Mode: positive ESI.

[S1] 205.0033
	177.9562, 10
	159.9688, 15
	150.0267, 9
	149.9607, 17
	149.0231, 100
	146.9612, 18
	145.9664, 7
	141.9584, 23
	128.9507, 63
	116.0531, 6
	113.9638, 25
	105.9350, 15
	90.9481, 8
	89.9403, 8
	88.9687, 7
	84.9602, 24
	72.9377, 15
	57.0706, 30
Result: Likely inorganic or metal-containing ion. It comes off at 1390 s.

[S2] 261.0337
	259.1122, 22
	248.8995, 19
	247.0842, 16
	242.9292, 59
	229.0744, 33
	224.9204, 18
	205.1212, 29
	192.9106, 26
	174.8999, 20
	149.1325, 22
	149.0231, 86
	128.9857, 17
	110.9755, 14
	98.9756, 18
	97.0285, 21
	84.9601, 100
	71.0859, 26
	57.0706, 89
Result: By mass alone: 149.0231 C8H5O3+. Possible markers: 149.0231 (phthalate). It comes off at 1390 s.

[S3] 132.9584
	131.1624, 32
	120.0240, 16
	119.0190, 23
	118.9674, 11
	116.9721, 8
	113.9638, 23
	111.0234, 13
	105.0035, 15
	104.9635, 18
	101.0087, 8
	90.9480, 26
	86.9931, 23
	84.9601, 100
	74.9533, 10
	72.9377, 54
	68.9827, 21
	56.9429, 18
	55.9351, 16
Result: Likely inorganic or metal-containing ion. It comes off at 1391 s.

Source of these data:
Sample origin: Nelumbo nucifera
Mass spectrometer: Q Exactive
Study design: Lotus leaf (Nelumbinis Folium) was analysed by LC-MS/MS for a GNPS molecular networking workshop.
Material: leaf
Method: Q Exactive
Title: Workshop molecular network
Repository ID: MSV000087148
